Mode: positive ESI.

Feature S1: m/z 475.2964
small peaks (0-15%)	364.175 419.229
mid-size peaks (15-50%)	252.051 308.113 363.171 [C20H28O4P+]
big peaks (50-100%)	251.047 [C12H12O4P+] 307.112 [C16H20O4P+]
Annotation: Likely formula C28H43O4P ([M+H]+, ion C28H44O4P+). Likely class: Organic phosphoric acids and derivatives. Estimated probability 0.89. Observed at 423 s.
Structure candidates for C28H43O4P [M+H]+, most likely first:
- bis(2,4-ditert-butylphenyl) hydrogen phosphate, CC(C)(C)c1ccc(OP(=O)(O)Oc2ccc(C(C)(C)C)cc2C(C)(C)C)c(C(C)(C)C)c1 0.30
- bis(2,6-ditert-butylphenyl) hydrogen phosphate, CC(C)(C)c1cccc(C(C)(C)C)c1OP(=O)(O)Oc1c(C(C)(C)C)cccc1C(C)(C)C 0.07
- CC(C)(C)CC(C)(C)c1ccc(OP(=O)(O)Oc2ccc(C(C)(C)CC(C)(C)C)cc2)cc1 0.04
- bis(3,5-ditert-butylphenyl) hydrogen phosphate, CC(C)(C)c1cc(OP(=O)(O)Oc2cc(C(C)(C)C)cc(C(C)(C)C)c2)cc(C(C)(C)C)c1 0.03
- other 0.56

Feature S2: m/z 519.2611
small peaks (0-15%)	251.042 325.212 363.164 364.176 [C23H26NOS+]
big peaks (50-100%)	519.260 [C24H40N4NaO5S+ (precursor)]
Annotation: Best ion formula, uncertain: C24H40N4NaO5S+. This ion alone may not settle the call. Estimated probability 0.58. Observed at 423 s.

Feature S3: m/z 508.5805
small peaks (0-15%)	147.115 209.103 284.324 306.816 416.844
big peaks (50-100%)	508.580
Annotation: Best ion formula, uncertain: C35H74N+. Observed at 427 s.

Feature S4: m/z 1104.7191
small peaks (0-15%)	266.239 664.570 [C37H79NO6P+] 664.628 [C42H82NO4+] 681.654 682.558 [C40H77NO5P+] 684.638
mid-size peaks (15-50%)	300.294 680.655 [C43H86NO4+] 683.633
big peaks (50-100%)	682.636 [C42H84NO5+]
Annotation: Tentatively MIPC-D (C24), CCCCCCCCCCCCCCCCCCCCCC(O)C(O)C(=O)NC(COP(=O)(O)OC1C(O)C(O)C(O)C(O)C1OC1OC(CO)C(O)C(O)C1O)C(O)C(O)CCCCCCCCCCCCCC or a related isomer (C54H106NO19P, [M+H]+). Estimated probability 0.52. Observed at 430 s.
Structure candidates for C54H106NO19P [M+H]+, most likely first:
- MIPC-D (C24), CCCCCCCCCCCCCCCCCCCCCC(O)C(O)C(=O)NC(COP(=O)(O)OC1C(O)C(O)C(O)C(O)C1OC1OC(CO)C(O)C(O)C1O)C(O)C(O)CCCCCCCCCCCCCC 0.16
- other 0.84

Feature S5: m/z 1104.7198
small peaks (0-15%)	282.273 300.286 445.067 664.634 665.621 681.669 684.656
mid-size peaks (15-50%)	680.651
big peaks (50-100%)	682.634 [C42H84NO5+] 683.640
Annotation: Tentatively MIPC-D (C24), CCCCCCCCCCCCCCCCCCCCCC(O)C(O)C(=O)NC(COP(=O)(O)OC1C(O)C(O)C(O)C(O)C1OC1OC(CO)C(O)C(O)C1O)C(O)C(O)CCCCCCCCCCCCCC or a related isomer (C54H106NO19P, [M+H]+). Estimated probability 0.52. Observed at 432 s.
Structure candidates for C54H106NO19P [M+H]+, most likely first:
- MIPC-D (C24), CCCCCCCCCCCCCCCCCCCCCC(O)C(O)C(=O)NC(COP(=O)(O)OC1C(O)C(O)C(O)C(O)C1OC1OC(CO)C(O)C(O)C1O)C(O)C(O)CCCCCCCCCCCCCC 0.16
- other 0.84

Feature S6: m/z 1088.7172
small peaks (0-15%)	300.285 668.645
mid-size peaks (15-50%)	667.645
big peaks (50-100%)	666.641 [C42H84NO4+]
Annotation: Best ion formula, uncertain: C54H107NO18P+. Likely class: Sphingolipids. Estimated probability 0.73. Observed at 433 s.
Structure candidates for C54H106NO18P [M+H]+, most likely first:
- MIPC t18:0/24:0, CCCCCCCCCCCCCCCCCCCCCCC(O)C(=O)NC(COP(=O)(O)OC1C(O)C(O)C(O)C(O)C1OC1OC(CO)C(O)C(O)C1O)C(O)C(O)CCCCCCCCCCCCCC 0.16
- other 0.84

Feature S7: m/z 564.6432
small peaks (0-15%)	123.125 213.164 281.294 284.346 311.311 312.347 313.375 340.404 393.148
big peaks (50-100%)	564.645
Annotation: Best ion formula, uncertain: C39H82N+. This scan alone may not settle the call. Observed at 440 s.

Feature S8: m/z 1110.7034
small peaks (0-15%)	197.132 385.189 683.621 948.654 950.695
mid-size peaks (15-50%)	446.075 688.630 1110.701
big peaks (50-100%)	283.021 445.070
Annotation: Best ion formula, uncertain: C54H106NNaO18P+. This scan alone may not settle the call. Observed at 441 s.

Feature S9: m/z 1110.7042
small peaks (0-15%)	682.635 [C42H84NO5+] 683.633 688.617 689.631 948.655 [C48H96NNaO13P+]
mid-size peaks (15-50%)	446.080 684.643 [C42H87NO3P+] 1110.696 [C54H106NNaO18P+ (precursor)]
big peaks (50-100%)	283.019 [C6H13NaO9P+] 445.072
Annotation: Best ion formula, uncertain: C54H106NNaO18P+. Likely class: Sphingolipids. This scan alone may not settle the call. Estimated probability 0.72. Observed at 442 s.

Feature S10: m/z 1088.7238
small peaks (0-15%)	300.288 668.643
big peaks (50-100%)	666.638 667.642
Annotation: Best ion formula, uncertain: C54H107NO18P+. Likely class: Sphingolipids. Estimated probability 0.73. Observed at 464 s.
Structure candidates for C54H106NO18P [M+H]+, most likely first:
- MIPC t18:0/24:0, CCCCCCCCCCCCCCCCCCCCCCC(O)C(=O)NC(COP(=O)(O)OC1C(O)C(O)C(O)C(O)C1OC1OC(CO)C(O)C(O)C1O)C(O)C(O)CCCCCCCCCCCCCC 0.16
- other 0.84

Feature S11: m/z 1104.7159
small peaks (0-15%)	282.280 [C18H36NO+] 283.282 300.289 [C18H38NO2+] 664.643 680.660 [C43H86NO4+] 681.659 682.575 [C37H81NO7P+] 684.645 [C42H87NO3P+]
mid-size peaks (15-50%)	683.638
big peaks (50-100%)	682.637 [C42H84NO5+]
Annotation: Tentatively MIPC-D (C24), CCCCCCCCCCCCCCCCCCCCCC(O)C(O)C(=O)NC(COP(=O)(O)OC1C(O)C(O)C(O)C(O)C1OC1OC(CO)C(O)C(O)C1O)C(O)C(O)CCCCCCCCCCCCCC or a related isomer (C54H106NO19P, [M+H]+). Estimated probability 0.52. Observed at 464 s.
Structure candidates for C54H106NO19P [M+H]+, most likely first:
- MIPC-D (C24), CCCCCCCCCCCCCCCCCCCCCC(O)C(O)C(=O)NC(COP(=O)(O)OC1C(O)C(O)C(O)C(O)C1OC1OC(CO)C(O)C(O)C1O)C(O)C(O)CCCCCCCCCCCCCC 0.16
- other 0.84

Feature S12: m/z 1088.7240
small peaks (0-15%)	282.278 300.290 [C18H38NO2+]
mid-size peaks (15-50%)	668.644
big peaks (50-100%)	666.636 667.639
Annotation: Best ion formula, uncertain: C54H107NO18P+. Likely class: Sphingolipids. Estimated probability 0.73. Observed at 465 s.
Structure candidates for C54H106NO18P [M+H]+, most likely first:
- MIPC t18:0/24:0, CCCCCCCCCCCCCCCCCCCCCCC(O)C(=O)NC(COP(=O)(O)OC1C(O)C(O)C(O)C(O)C1OC1OC(CO)C(O)C(O)C1O)C(O)C(O)CCCCCCCCCCCCCC 0.16
- other 0.84

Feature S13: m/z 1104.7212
small peaks (0-15%)	282.279 [C18H36NO+] 283.019 300.283 664.627 [C42H82NO4+] 665.636 684.649
mid-size peaks (15-50%)	680.656 [C43H86NO4+] 681.654
big peaks (50-100%)	682.633 [C42H84NO5+] 683.644
Annotation: Tentatively MIPC-D (C24), CCCCCCCCCCCCCCCCCCCCCC(O)C(O)C(=O)NC(COP(=O)(O)OC1C(O)C(O)C(O)C(O)C1OC1OC(CO)C(O)C(O)C1O)C(O)C(O)CCCCCCCCCCCCCC or a related isomer (C54H106NO19P, [M+H]+). Estimated probability 0.52. Observed at 466 s.
Structure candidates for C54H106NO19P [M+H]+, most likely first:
- MIPC-D (C24), CCCCCCCCCCCCCCCCCCCCCC(O)C(O)C(=O)NC(COP(=O)(O)OC1C(O)C(O)C(O)C(O)C1OC1OC(CO)C(O)C(O)C1O)C(O)C(O)CCCCCCCCCCCCCC 0.17
- other 0.83

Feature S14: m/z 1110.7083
small peaks (0-15%)	446.072 683.636 684.638 688.617 689.614 [C44H81O5+] 1110.712 [C54H106NNaO18P+ (precursor)]
mid-size peaks (15-50%)	682.633 [C42H84NO5+] 948.659
big peaks (50-100%)	283.018 445.069
Annotation: Best ion formula, uncertain: C54H106NNaO18P+. This scan alone may not settle the call. Estimated probability 0.66. Observed at 475 s.

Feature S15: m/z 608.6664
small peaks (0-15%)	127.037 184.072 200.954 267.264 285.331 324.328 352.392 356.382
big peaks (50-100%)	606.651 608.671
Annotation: Best ion formula, uncertain: C41H86NO+. This scan alone may not settle the call. Observed at 476 s.

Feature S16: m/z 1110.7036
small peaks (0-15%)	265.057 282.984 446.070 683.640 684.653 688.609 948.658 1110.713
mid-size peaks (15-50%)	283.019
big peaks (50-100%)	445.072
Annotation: Best ion formula, uncertain: C54H106NNaO18P+. This scan alone may not settle the call. Observed at 476 s.

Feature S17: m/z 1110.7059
small peaks (0-15%)	265.250 [C16H34NaO+] 446.074 682.653 683.629 685.638 688.615 948.659 1110.720 [C54H106NNaO18P+ (precursor)]
mid-size peaks (15-50%)	283.017
big peaks (50-100%)	445.073
Annotation: Best ion formula, uncertain: C54H106NNaO18P+. Likely class: Sphingolipids. This scan alone may not settle the call. Estimated probability 0.70. Observed at 477 s.

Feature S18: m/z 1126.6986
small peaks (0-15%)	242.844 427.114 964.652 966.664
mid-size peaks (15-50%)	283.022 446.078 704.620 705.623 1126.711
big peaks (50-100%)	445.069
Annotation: Best ion formula, uncertain: C54H106NNaO19P+. This scan alone may not settle the call. Estimated probability 0.80. Observed at 477 s.
Structure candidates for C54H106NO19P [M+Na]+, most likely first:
- MIPC-D (C24), CCCCCCCCCCCCCCCCCCCCCC(O)C(O)C(=O)NC(COP(=O)(O)OC1C(O)C(O)C(O)C(O)C1OC1OC(CO)C(O)C(O)C1O)C(O)C(O)CCCCCCCCCCCCCC 0.16
- other 0.84

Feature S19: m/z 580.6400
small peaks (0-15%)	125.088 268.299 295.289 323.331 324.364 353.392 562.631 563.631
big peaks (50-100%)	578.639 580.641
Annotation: Neutral losses: H2O to 562.631. Observed at 508 s.

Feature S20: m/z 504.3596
small peaks (0-15%)	168.074 184.894 197.115 236.042 284.809 331.313 348.186 [C20H29O3P+•]
mid-size peaks (15-50%)	235.050 291.114 [C16H20O3P+]
big peaks (50-100%)	347.177 [C20H28O3P+]
Annotation: Tentatively bis(2,4-ditert-butylphenyl) ethyl phosphite, CCOP(Oc1ccc(C(C)(C)C)cc1C(C)(C)C)Oc1ccc(C(C)(C)C)cc1C(C)(C)C (C30H47O3P, [M+NH4]+). This scan alone may not settle the call. Estimated probability 0.58. Observed at 509 s.
Structure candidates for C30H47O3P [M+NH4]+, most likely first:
- bis(2,4-ditert-butylphenyl) ethyl phosphite, CCOP(Oc1ccc(C(C)(C)C)cc1C(C)(C)C)Oc1ccc(C(C)(C)C)cc1C(C)(C)C 0.58
- other 0.42

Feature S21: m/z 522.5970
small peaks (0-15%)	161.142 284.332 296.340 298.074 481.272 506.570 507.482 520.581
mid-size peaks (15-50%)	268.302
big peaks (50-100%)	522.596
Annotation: Composition C36H76N+; not identified further. Observed at 516 s.

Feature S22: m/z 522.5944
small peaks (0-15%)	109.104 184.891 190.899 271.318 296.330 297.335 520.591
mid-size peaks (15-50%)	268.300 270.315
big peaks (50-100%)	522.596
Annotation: Best ion formula, uncertain: C36H76N+. Observed at 519 s.

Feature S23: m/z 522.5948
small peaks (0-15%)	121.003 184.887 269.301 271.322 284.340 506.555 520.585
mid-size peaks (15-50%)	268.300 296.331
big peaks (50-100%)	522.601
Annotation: Best ion formula, uncertain: C36H76N+. Observed at 521 s.

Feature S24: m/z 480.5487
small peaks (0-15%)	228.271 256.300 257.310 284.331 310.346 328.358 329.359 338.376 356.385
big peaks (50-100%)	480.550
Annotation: Best ion formula, uncertain: C33H70N+. This scan alone may not settle the call. Observed at 524 s.

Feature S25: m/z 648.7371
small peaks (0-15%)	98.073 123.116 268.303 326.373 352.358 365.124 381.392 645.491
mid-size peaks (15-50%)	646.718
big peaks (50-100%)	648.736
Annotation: Best ion formula, uncertain: C45H94N+. Observed at 526 s.

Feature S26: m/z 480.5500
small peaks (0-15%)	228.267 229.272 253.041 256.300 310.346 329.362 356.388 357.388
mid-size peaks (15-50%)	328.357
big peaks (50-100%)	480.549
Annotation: Best ion formula, uncertain: C33H70N+. This scan alone may not settle the call. Observed at 528 s.

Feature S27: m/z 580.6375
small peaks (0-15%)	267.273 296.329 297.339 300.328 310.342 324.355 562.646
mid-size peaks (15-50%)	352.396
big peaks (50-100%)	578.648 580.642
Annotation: Best ion formula, uncertain: C39H82NO+. This scan alone may not settle the call. Much of the strong signal is not assigned to this ion. Observed at 528 s.

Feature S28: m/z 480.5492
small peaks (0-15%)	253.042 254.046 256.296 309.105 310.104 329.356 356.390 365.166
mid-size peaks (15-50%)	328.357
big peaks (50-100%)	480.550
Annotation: Best ion formula, uncertain: C33H70N+. This scan alone may not settle the call. Observed at 530 s.

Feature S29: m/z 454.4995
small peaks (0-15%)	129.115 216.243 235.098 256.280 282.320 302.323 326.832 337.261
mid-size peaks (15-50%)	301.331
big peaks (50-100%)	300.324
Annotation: Best ion formula, uncertain: C30H64NO+. This scan alone may not settle the call. Observed at 530 s.

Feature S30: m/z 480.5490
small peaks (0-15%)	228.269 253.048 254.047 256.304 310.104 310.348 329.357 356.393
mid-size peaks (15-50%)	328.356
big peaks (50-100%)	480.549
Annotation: Best ion formula, uncertain: C33H70N+. This scan alone may not settle the call. Observed at 533 s.

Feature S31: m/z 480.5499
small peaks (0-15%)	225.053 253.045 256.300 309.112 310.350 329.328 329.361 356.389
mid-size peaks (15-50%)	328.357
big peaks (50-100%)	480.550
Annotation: Best ion formula, uncertain: C33H70N+. This scan alone may not settle the call. Observed at 534 s.

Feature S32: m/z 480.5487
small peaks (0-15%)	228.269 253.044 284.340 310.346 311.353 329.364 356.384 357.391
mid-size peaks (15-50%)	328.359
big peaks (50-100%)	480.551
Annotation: Best ion formula, uncertain: C33H70N+. This scan alone may not settle the call. Observed at 535 s.

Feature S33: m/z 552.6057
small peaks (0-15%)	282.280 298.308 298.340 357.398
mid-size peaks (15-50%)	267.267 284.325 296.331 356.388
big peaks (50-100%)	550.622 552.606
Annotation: Best ion formula, uncertain: C37H78NO+. Observed at 537 s.

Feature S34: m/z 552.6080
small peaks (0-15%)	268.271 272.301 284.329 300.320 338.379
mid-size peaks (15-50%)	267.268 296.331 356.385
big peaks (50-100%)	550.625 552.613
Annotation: Best ion formula, uncertain: C37H78NO+. Observed at 542 s.

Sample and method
Acquired on: maXis
Method: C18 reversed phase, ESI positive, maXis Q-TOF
Run type: standard
Data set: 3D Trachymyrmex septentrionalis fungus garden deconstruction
